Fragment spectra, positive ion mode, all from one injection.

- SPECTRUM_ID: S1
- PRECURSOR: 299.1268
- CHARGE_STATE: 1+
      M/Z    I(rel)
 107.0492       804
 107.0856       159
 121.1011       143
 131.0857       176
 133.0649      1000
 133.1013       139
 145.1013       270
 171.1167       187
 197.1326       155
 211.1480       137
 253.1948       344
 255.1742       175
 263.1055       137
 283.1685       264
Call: Likely Enterolactone, O=C1OCC(Cc2cccc(O)c2)C1Cc1cccc(O)c1 (C18H18O4, [M+H]+). Class: Furanoid lignans. Estimated probability 0.74. RT = 227 s.
Ranked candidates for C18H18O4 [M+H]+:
- 0.74 Enterolactone, O=C1OCC(Cc2cccc(O)c2)C1Cc1cccc(O)c1
- 0.04 4,5-bis[(3-hydroxyphenyl)methyl]oxolan-3-one, O=C1COC(Cc2cccc(O)c2)C1Cc1cccc(O)c1
- 0.22 something else
Peaks:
- m/z 107.0492 C7H7O+
- m/z 107.0856 C8H11+
- m/z 121.1011 C9H13+
- m/z 131.0857 C10H11+
- m/z 133.0649 C9H9O+
- m/z 133.1013 C10H13+
- m/z 145.1013 C11H13+
- m/z 171.1167 C13H15+
- m/z 197.1326 C15H17+
- m/z 211.1480 C16H19+
- m/z 263.1055 C18H15O2+

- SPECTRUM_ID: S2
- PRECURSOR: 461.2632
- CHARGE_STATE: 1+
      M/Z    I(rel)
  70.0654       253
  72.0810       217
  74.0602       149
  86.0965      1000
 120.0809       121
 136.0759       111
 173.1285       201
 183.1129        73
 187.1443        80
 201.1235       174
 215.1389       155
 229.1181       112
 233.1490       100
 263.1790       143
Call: C20H37N4O8+; most likely C20H36N4O8 as [M+H]+. No structure assigned. This scan alone may not settle the call. Estimated probability 0.86. RT = 130 s.
Peaks:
- m/z 70.0654 C4H8N+
- m/z 72.0810 C4H10N+
- m/z 74.0602 C3H8NO+
- m/z 86.0965 C5H12N+
- m/z 120.0809 C8H10N+
- m/z 136.0759 C8H10NO+
- m/z 173.1285 C8H17N2O2+
- m/z 183.1129 C9H15N2O2+
- m/z 187.1443 C9H19N2O2+
- m/z 201.1235 C9H17N2O3+
- m/z 215.1389 C10H19N2O3+
- m/z 229.1181 C10H17N2O4+
- m/z 233.1490 C10H21N2O4+

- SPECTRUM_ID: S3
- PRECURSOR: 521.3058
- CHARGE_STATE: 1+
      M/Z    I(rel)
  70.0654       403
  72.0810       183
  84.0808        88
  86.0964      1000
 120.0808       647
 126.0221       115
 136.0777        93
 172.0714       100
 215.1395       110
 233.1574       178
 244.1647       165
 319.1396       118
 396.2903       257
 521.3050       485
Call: By mass alone: 120.0808 C8H10N+, 86.0964 C5H12N+, 84.0808 C5H10N+, 72.0810 C4H10N+, 70.0654 C4H8N+. RT = 185 s

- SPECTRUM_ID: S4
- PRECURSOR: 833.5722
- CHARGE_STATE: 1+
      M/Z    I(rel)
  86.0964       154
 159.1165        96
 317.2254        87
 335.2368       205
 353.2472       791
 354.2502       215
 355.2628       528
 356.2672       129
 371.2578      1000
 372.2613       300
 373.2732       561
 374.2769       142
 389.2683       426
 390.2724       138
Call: By mass alone: 159.1165 C12H15+, 86.0964 C5H12N+. RT = 225 s

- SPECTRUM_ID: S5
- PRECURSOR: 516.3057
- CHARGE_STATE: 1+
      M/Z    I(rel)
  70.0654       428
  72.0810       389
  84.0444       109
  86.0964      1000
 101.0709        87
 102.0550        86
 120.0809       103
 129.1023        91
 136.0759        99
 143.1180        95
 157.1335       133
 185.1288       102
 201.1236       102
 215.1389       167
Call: C23H42N5O8+; most likely C23H41N5O8 as [M+H]+. No structure assigned. Estimated probability 0.88. RT = 140 s.
Peaks:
- m/z 70.0654 C4H8N+
- m/z 72.0810 C4H10N+
- m/z 84.0444 C4H6NO+
- m/z 86.0964 C5H12N+
- m/z 101.0709 C4H9N2O+
- m/z 102.0550 C4H8NO2+
- m/z 120.0809 C8H10N+
- m/z 129.1023 C6H13N2O+
- m/z 136.0759 C8H10NO+
- m/z 143.1180 C7H15N2O+
- m/z 157.1335 C8H17N2O+
- m/z 185.1288 C9H17N2O2+
- m/z 201.1236 C9H17N2O3+
- m/z 215.1389 C10H19N2O3+

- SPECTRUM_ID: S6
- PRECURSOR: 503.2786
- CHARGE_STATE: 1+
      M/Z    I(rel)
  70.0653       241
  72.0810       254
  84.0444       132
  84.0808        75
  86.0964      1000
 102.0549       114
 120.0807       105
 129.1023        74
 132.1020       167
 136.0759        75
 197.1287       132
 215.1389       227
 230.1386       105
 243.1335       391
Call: Tentative formulas, best first: C24H43N2O7S+ (93% of fragment height). By mass alone: 120.0807 C8H10N+, 102.0549 C4H8NO2+, 86.0964 C5H12N+, 84.0808 C5H10N+, 84.0444 C4H6NO+, 72.0810 C4H10N+, 70.0653 C4H8N+. RT = 136 s

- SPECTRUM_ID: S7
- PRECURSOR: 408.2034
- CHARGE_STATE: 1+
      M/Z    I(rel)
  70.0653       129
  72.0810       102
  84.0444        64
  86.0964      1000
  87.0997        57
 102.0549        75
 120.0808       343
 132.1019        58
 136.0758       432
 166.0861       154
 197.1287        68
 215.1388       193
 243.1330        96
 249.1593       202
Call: Ion formula probably C21H30NO7+. The call may need more than this one scan. Estimated probability 0.64. RT = 156 s.
Peaks:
- m/z 166.0861 C9H12NO2+

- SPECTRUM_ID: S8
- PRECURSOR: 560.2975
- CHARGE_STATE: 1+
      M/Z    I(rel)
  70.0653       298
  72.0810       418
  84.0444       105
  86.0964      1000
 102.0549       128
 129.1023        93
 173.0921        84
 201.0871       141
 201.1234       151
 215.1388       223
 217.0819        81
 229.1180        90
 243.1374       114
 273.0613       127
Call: By mass alone: 102.0549 C4H8NO2+, 86.0964 C5H12N+, 84.0444 C4H6NO+, 72.0810 C4H10N+, 70.0653 C4H8N+. RT = 125 s

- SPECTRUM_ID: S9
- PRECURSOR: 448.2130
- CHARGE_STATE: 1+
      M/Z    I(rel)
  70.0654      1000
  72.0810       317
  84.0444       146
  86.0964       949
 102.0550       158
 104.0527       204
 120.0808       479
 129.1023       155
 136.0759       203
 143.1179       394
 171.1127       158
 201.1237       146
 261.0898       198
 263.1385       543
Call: Tentative formulas, best first: C19H34N3O7S+ (100% of fragment height). By mass alone: 120.0808 C8H10N+, 102.0550 C4H8NO2+, 86.0964 C5H12N+, 84.0444 C4H6NO+, 72.0810 C4H10N+, 70.0654 C4H8N+. RT = 127 s

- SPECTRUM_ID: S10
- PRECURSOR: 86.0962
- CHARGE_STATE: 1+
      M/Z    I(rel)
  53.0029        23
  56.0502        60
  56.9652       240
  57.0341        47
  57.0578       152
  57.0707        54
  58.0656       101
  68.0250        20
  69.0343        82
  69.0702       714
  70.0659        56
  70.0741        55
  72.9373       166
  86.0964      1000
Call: C5H12N+; most likely C5H11N as [M+H]+. No structure assigned. Estimated probability 0.75. RT = 133 s.
Ranked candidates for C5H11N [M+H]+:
- 0.08 Piperidine, C1CCNCC1
- 0.07 pentan-2-imine, CCCC(C)=N
- 0.85 something else
Peaks:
- m/z 56.0502 C3H6N+
- m/z 57.0707 C4H9+
- m/z 58.0656 C3H8N+
- m/z 69.0702 C5H9+
- m/z 70.0659 C4H8N+
- m/z 86.0964 C5H12N+ (precursor)

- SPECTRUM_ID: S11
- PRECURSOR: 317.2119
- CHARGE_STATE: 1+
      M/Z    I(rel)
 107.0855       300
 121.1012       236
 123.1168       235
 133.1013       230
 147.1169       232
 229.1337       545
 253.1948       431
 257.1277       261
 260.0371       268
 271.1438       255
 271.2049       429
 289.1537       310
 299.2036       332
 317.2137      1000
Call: The ion is C20H29O3+. Estimated probability 0.99. RT = 223 s.
Peaks:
- m/z 107.0855 C8H11+
- m/z 121.1012 C9H13+
- m/z 123.1168 C9H15+
- m/z 133.1013 C10H13+
- m/z 147.1169 C11H15+
- m/z 253.1948 C19H25+
- m/z 271.2049 C19H27O+
- m/z 317.2137 C20H29O3+ (precursor)

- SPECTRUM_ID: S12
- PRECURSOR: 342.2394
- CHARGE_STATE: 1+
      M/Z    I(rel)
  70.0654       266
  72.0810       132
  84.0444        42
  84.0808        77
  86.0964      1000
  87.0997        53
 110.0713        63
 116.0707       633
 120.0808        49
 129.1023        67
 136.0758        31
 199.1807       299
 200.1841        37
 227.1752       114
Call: [M+H]+ of C17H31N3O4; a weak lead is Ile-Ile-Pro, CCC(C)C(N)C(=O)NC(C(=O)N1CCCC1C(=O)O)C(C)CC or something close to it. Class: Carboxylic acids and derivatives. Estimated probability 0.52. RT = 127 s.
Ranked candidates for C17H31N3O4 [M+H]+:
- 0.25 Ile-Ile-Pro, CCC(C)C(N)C(=O)NC(C(=O)N1CCCC1C(=O)O)C(C)CC
- 0.08 Ile-Leu-Pro, CCC(C)C(N)C(=O)NC(CC(C)C)C(=O)N1CCCC1C(=O)O
- 0.05 Leu-Ile-Pro, CCC(C)C(NC(=O)C(N)CC(C)C)C(=O)N1CCCC1C(=O)O
- 0.05 Leu-Leu-Pro, CC(C)CC(N)C(=O)NC(CC(C)C)C(=O)N1CCCC1C(=O)O
- 0.57 something else
Peaks:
- m/z 70.0654 C4H8N+
- m/z 72.0810 C4H10N+
- m/z 84.0444 C4H6NO+
- m/z 84.0808 C5H10N+
- m/z 86.0964 C5H12N+
- m/z 110.0713 C5H8N3+
- m/z 116.0707 C5H10NO2+
- m/z 120.0808 C8H10N+
- m/z 129.1023 C6H13N2O+
- m/z 199.1807 C11H23N2O+
- m/z 227.1752 C12H23N2O2+

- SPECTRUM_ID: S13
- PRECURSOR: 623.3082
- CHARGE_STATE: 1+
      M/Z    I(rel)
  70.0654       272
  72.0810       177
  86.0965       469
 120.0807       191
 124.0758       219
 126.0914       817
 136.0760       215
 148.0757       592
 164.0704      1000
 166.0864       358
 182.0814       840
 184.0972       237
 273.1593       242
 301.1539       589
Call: Ion formula probably C33H43N4O8+. The call may need more than this one scan. Estimated probability 0.60. RT = 214 s.
Peaks:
- m/z 70.0654 C4H8N+
- m/z 72.0810 C4H10N+
- m/z 86.0965 C5H12N+
- m/z 120.0807 C8H10N+
- m/z 124.0758 C7H10NO+
- m/z 126.0914 C7H12NO+
- m/z 136.0760 C8H10NO+
- m/z 148.0757 C9H10NO+
- m/z 164.0704 C9H10NO2+
- m/z 166.0864 C9H12NO2+
- m/z 182.0814 C9H12NO3+
- m/z 184.0972 C9H14NO3+
- m/z 273.1593 C16H21N2O2+
- m/z 301.1539 C17H21N2O3+

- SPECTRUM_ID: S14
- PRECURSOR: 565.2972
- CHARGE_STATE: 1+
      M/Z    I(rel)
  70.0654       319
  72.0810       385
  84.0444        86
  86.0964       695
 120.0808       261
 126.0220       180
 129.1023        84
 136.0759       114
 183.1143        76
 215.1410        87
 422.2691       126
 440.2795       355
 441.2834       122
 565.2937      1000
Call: Ion formula probably C26H41N6O8+. Another ion of the same compound would help confirm this. Estimated probability 0.57. RT = 171 s.
Peaks:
- m/z 70.0654 C4H8N+
- m/z 72.0810 C4H10N+
- m/z 84.0444 C4H6NO+
- m/z 86.0964 C5H12N+
- m/z 120.0808 C8H10N+
- m/z 129.1023 C6H13N2O+
- m/z 136.0759 C8H10NO+
- m/z 215.1410 C13H17N3+•
- m/z 565.2937 C26H41N6O8+ (precursor)

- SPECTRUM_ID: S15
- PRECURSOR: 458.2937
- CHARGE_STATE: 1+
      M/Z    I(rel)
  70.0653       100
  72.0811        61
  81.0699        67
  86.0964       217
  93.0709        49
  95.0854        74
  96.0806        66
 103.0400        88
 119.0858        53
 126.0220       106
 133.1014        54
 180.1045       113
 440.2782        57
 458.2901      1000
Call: By mass alone: 133.1014 C10H13+, 119.0858 C9H11+, 96.0806 C6H10N+, 95.0854 C7H11+, 93.0709 C7H9+, 86.0964 C5H12N+, 81.0699 C6H9+, 72.0811 C4H10N+, 70.0653 C4H8N+. RT = 205 s

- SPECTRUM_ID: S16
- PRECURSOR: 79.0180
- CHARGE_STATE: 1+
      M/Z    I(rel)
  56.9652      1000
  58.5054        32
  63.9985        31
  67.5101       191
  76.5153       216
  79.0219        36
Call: Ion formula probably C5H3O+. Possibly formed in the source. Some main peaks are unassigned, so the spectrum may be mixed. RT = 180 s

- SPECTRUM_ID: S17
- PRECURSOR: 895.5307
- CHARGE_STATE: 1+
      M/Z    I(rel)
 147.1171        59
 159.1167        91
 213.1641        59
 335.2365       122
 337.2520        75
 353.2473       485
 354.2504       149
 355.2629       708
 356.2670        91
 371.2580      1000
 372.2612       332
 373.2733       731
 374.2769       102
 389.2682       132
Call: By mass alone: 159.1167 C12H15+, 147.1171 C11H15+. RT = 224 s

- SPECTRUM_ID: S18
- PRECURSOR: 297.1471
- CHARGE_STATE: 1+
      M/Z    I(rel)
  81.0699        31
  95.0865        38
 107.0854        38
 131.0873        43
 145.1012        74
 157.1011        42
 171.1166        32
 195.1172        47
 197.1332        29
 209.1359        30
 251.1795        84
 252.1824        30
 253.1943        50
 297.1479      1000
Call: By mass alone: 171.1166 C13H15+, 157.1011 C12H13+, 145.1012 C11H13+, 107.0854 C8H11+, 95.0865 C7H11+, 81.0699 C6H9+. RT = 209 s

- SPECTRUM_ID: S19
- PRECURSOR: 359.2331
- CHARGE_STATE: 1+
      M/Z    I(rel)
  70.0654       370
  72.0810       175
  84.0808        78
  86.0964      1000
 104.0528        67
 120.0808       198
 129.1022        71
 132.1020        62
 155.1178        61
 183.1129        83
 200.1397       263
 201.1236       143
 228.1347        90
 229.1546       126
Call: Tentative formulas, best first: C21H31N2O3+ (82% of fragment height). By mass alone: 120.0808 C8H10N+, 86.0964 C5H12N+, 84.0808 C5H10N+, 72.0810 C4H10N+, 70.0654 C4H8N+. RT = 133 s

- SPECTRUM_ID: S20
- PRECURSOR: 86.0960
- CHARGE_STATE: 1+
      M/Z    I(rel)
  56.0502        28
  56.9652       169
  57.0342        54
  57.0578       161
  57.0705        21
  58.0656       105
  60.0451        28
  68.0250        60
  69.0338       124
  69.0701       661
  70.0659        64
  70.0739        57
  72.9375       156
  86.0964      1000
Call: C5H12N+; most likely C5H11N as [M+H]+. No structure assigned. Estimated probability 0.75. RT = 159 s.
Ranked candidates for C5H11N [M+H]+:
- 0.08 Piperidine, C1CCNCC1
- 0.07 pentan-2-imine, CCCC(C)=N
- 0.85 something else
Peaks:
- m/z 56.0502 C3H6N+
- m/z 58.0656 C3H8N+
- m/z 69.0701 C5H9+
- m/z 70.0659 C4H8N+
- m/z 86.0964 C5H12N+ (precursor)

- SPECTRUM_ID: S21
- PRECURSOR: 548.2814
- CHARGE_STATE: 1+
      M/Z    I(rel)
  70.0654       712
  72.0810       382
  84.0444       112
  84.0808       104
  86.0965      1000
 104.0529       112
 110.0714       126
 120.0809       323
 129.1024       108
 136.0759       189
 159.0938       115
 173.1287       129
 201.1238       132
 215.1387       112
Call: Tentative formulas, best first: C24H42N3O11+ (92% of fragment height). By mass alone: 120.0809 C8H10N+, 86.0965 C5H12N+, 84.0808 C5H10N+, 84.0444 C4H6NO+, 72.0810 C4H10N+, 70.0654 C4H8N+. RT = 151 s

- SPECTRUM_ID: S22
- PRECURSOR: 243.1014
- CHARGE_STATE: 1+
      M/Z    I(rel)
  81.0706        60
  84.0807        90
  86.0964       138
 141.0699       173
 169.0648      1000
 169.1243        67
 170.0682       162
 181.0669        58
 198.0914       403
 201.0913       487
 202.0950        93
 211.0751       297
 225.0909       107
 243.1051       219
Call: Mass differences fit H2O to 225.0909, CH4O to 211.0751, C2H2O to 201.0913. By mass alone: 141.0699 C11H9+, 86.0964 C5H12N+, 84.0807 C5H10N+, 81.0706 C6H9+. RT = 194 s

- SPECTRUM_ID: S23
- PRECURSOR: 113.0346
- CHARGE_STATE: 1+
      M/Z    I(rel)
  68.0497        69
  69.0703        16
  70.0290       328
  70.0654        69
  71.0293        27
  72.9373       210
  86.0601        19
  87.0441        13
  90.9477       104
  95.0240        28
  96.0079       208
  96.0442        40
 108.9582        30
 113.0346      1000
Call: Likely Uracil, O=c1cc[nH]c(=O)[nH]1 (C4H4N2O2, [M+H]+). Estimated probability 0.77. RT = 171 s.
Ranked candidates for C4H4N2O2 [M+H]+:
- 0.77 Uracil, O=c1cc[nH]c(=O)[nH]1
- 0.23 something else
Peaks:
- m/z 70.0290 C3H4NO+
- m/z 95.0240 C4H3N2O+
- m/z 96.0079 C4H2NO2+
- m/z 113.0346 C4H5N2O2+ (precursor)

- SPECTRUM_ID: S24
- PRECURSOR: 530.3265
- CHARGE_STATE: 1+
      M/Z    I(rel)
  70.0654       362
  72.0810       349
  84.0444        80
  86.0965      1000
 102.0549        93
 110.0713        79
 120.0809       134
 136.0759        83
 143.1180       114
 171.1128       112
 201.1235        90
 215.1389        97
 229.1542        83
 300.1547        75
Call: By mass alone: 120.0809 C8H10N+, 102.0549 C4H8NO2+, 86.0965 C5H12N+, 84.0444 C4H6NO+, 72.0810 C4H10N+, 70.0654 C4H8N+. RT = 151 s

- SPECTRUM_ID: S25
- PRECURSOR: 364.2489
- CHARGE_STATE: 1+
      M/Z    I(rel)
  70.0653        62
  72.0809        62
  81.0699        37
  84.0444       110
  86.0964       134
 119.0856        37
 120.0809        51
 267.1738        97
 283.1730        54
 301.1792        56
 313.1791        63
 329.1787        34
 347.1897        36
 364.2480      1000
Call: Tentative formulas, best first: C21H34NO4+ (69% of fragment height). By mass alone: 120.0809 C8H10N+, 119.0856 C9H11+, 86.0964 C5H12N+, 84.0444 C4H6NO+, 81.0699 C6H9+, 72.0809 C4H10N+, 70.0653 C4H8N+. RT = 172 s

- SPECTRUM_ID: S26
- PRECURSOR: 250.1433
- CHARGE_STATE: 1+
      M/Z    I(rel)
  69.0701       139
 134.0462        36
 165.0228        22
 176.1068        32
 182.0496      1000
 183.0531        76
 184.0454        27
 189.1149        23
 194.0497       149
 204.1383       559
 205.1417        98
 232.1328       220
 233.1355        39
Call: The ion is C14H20NO3+. RT = 220 s

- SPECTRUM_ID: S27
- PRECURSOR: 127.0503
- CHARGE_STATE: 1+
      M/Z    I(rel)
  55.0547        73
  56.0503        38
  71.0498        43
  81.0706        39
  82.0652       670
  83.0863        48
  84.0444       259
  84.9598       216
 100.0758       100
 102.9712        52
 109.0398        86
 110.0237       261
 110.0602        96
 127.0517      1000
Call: The ion is C5H7N2O2+. RT = 245 s

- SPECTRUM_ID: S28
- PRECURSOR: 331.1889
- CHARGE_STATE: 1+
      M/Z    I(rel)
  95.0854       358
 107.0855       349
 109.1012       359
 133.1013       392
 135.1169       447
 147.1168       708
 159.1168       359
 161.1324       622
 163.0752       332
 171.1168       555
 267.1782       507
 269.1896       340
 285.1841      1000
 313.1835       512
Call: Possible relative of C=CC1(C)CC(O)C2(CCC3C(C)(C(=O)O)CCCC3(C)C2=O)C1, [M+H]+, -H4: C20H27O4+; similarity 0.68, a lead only. Tentative formulas, best first: C20H27O4+ (85% of fragment height). Top candidate: [M+H]+ of C20H26O4. Under C20H27O4+: main product ions: 285.1841 C19H25O2+, 269.1896 C19H25O+, 171.1168 C13H15+, 163.0752 C10H11O2+, 161.1324 C12H17+, 159.1168 C12H15+, 147.1168 C11H15+, 135.1169 C10H15+, 133.1013 C10H13+, 109.1012 C8H13+, 107.0855 C8H11+, 95.0854 C7H11+. Mass differences fit CH2O2 to 285.1841. RT = 224 s

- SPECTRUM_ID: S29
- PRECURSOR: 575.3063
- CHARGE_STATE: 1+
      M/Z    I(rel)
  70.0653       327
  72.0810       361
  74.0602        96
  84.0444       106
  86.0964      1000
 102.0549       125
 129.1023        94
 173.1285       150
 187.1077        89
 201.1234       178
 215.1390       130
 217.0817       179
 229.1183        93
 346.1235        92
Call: By mass alone: 102.0549 C4H8NO2+, 86.0964 C5H12N+, 84.0444 C4H6NO+, 74.0602 C3H8NO+, 72.0810 C4H10N+, 70.0653 C4H8N+. RT = 125 s

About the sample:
Source: Mus musculus
Acquired on: Q-Exactive
Preparation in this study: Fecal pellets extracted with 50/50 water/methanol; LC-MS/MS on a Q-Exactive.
Time: collection 13
Dose: 6 weeks
Latitude and longitude as deposited: 32.84 N, 117.26 W
Cage: 8
Treatment: room air control
Medium: high-fat diet
Genotype: LDLR knockout
Setting: On counter
Extract: 50/50 water/methanol
Material: feces
Title: Mouse Fecal Metabolites
Tags: Mouse, Fecal, Feces
Repository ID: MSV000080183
